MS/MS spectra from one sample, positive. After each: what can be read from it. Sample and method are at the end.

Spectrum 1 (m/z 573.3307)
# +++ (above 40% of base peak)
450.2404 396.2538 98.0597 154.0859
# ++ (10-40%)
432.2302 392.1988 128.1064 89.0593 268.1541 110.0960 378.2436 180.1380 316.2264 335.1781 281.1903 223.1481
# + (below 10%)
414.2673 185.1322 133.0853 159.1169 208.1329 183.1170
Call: Fragments with one fitting formula: 159.1169 C12H15+, 110.0960 C7H12N+, 89.0593 C4H9O2+. Commonly read as 89.0593 (polyethylene glycol unit), though other structures fit. Retention time: 9.1 min.

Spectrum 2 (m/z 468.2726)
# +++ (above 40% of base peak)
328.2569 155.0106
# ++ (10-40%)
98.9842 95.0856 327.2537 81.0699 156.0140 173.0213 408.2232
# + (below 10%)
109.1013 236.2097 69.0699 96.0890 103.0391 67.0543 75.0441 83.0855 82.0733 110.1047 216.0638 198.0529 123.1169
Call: Precursor loses C2H8NO4P to 327.2537. Composition C21H43NO8P+; not identified further. (p = 0.97). Retention time: 9.1 min.

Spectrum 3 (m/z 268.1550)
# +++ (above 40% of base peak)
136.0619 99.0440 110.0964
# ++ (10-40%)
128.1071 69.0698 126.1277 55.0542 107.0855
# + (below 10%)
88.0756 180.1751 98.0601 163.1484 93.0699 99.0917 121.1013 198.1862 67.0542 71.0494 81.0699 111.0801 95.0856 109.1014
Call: Peaks explained: 128.1071 C7H14NO+, 110.0964 C7H12N+, 99.0440 C5H7O2+. Composition C14H22NO4+; not identified further. (p = 0.98). Retention time: 9.1 min.

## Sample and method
Species: Burkholderia
Acquired on: Orbitrap ID-X
Preparation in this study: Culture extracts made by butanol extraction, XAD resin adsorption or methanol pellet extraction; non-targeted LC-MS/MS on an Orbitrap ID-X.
Extract: butanol
Method: Orbitrap ID-X LC-MS/MS
Medium: M9
Dataset: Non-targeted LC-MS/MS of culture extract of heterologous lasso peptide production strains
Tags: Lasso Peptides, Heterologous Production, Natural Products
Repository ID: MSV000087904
